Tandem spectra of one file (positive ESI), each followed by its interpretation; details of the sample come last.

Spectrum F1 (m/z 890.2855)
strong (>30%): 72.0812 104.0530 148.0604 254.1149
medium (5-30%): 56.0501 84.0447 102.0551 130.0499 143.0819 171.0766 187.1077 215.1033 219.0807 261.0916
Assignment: Fragments with one fitting formula: 171.0766 C7H11N2O3+, 148.0604 C5H10NO4+, 143.0819 C6H11N2O2+, 130.0499 C5H8NO3+, 102.0551 C4H8NO2+, 84.0447 C4H6NO+, 72.0812 C4H10N+. Retention time: 1.6 min.

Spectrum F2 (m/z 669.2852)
strong (>30%): 86.0965 [C5H12N+] 345.1404
medium (5-30%): 181.0604 198.0879 [C8H12N3O3+] 199.1811 [C11H23N2O+] 200.1402 [C9H18N3O2+] 216.0982 [C8H14N3O4+] 226.0831 [C9H12N3O4+] 227.1758 [C12H23N2O2+] 258.1087 [C10H16N3O5+] 299.0880 [C12H15N2O7+] 328.1145 [C13H18N3O7+] 424.2568 571.3077 [C25H43N6O9+ (H3PO4 lost)]
Assignment: Tentatively Alphostatin, CCC(C)C(N)C(=O)NC(C(=O)NC(COP(=O)(O)O)C(=O)NC(CCC(N)=O)C(=O)NC(CCC(=O)O)C(=O)O)C(C)CC or a related isomer (C25H45N6O13P, [M+H]+). Likely class: Carboxylic acids and derivatives. Estimated probability 0.50. Retention time: 1.9 min.
Candidates for C25H45N6O13P [M+H]+, with the chance of each: Alphostatin, CCC(C)C(N)C(=O)NC(C(=O)NC(COP(=O)(O)O)C(=O)NC(CCC(N)=O)C(=O)NC(CCC(=O)O)C(=O)O)C(C)CC, p=0.28; CCC(C)C(N)C(=O)NC(C(=O)OC(=O)C(CCC(=O)OP(=O)(O)O)NC(=O)C(CCC(N)=O)NC(=O)C(N)CO)C(C)CC, p=0.21; none of these, p=0.51

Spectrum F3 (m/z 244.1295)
strong (>30%): 70.0655 [C4H8N+] 147.0765 [C5H11N2O3+ (C5H7NO lost)] 244.1295 [C10H18N3O4+ (precursor)]
medium (5-30%): 84.0446 [C4H6NO+] 86.0965 [C5H12N+] 116.0708 [C5H10NO2+] 130.0500 [C5H8NO3+] 227.1027 [C10H15N2O4+ (NH3 lost)]
weak (<5%): 84.0809 129.1021 [C6H13N2O+]
Assignment: Likely Pro-Gln, NC(=O)CCC(NC(=O)C1CCCN1)C(=O)O or a close isomer (C10H17N3O4, [M+H]+). Likely class: Carboxylic acids and derivatives. Estimated probability 0.83. Retention time: 1.5 min.
Candidates for C10H17N3O4 [M+H]+, with the chance of each: Pro-Gln, NC(=O)CCC(NC(=O)C1CCCN1)C(=O)O, p=0.83; none of these, p=0.17

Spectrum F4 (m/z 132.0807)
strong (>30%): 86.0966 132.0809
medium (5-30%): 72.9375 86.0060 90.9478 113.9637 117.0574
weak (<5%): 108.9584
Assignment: Ion formula probably C9H10N+. Some main peaks are unassigned, so the spectrum may be mixed. Retention time: 2.0 min.

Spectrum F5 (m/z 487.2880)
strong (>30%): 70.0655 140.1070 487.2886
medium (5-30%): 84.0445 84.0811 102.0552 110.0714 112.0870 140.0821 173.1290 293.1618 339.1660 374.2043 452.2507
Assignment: Fragments with one fitting formula: 173.1290 C8H17N2O2+, 140.1070 C8H14NO+, 140.0821 C6H10N3O+, 112.0870 C5H10N3+, 110.0714 C5H8N3+, 102.0552 C4H8NO2+, 84.0811 C5H10N+, 84.0445 C4H6NO+, 70.0655 C4H8N+. Commonly read as 70.0655 (proline immonium), though other structures fit. Tentative formulas, best first: C21H39N6O7+, score 0.26. Retention time: 1.9 min.

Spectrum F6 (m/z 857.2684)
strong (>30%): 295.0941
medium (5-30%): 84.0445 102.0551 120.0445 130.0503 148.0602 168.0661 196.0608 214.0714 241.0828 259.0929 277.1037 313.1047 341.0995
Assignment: Fragments with one fitting formula: 168.0661 C8H10NO3+, 130.0503 C5H8NO3+, 102.0551 C4H8NO2+, 84.0445 C4H6NO+. Commonly read as 84.0445 (glutamate or glutamine fragment), though other structures fit. Retention time: 2.0 min.

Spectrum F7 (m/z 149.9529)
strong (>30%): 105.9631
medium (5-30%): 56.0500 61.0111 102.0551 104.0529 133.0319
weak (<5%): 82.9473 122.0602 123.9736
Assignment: Precursor loses CO2 to 105.9631. Retention time: 1.6 min.

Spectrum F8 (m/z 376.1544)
strong (>30%): 70.0655 [C4H8N+] 104.0529 [C4H10NS+] 116.0707 [C5H10NO2+] 227.1031 [C10H15N2O4+] 233.1284 [C13H17N2O2+] 376.1533 [C15H26N3O6S+ (precursor)]
medium (5-30%): 56.0501 [C3H6N+] 84.0446 [C4H6NO+] 98.0602 [C5H8NO+] 185.0923 [C8H13N2O3+] 233.0961 [C9H17N2O3S+] 245.1132 [C10H17N2O5+] 261.0927 [C13H15N3OS+•] 261.1195
Assignment: Ion C15H26N3O6S+, likely [M+H]+ of C15H25N3O6S; structure open. Estimated probability 0.76. Retention time: 1.5 min.
Candidates for C15H25N3O6S [M+H]+, with the chance of each: Glu-Met-Pro, CSCCC(NC(=O)C(N)CCC(=O)O)C(=O)N1CCCC1C(=O)O, p=0.12; Met-Glu-Pro, CSCCC(N)C(=O)NC(CCC(=O)O)C(=O)N1CCCC1C(=O)O, p=0.08; Met-Pro-Glu, CSCCC(N)C(=O)N1CCCC1C(=O)NC(CCC(=O)O)C(=O)O, p=0.06; none of these, p=0.74

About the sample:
Species named by the depositors: Bacteria
Instrument: Q Exactive
Treatment: iron added
Strain: JB182
Dataset: Cheese culture extracts 20190516
Tags: cheese, bacteria, siderophore
Repository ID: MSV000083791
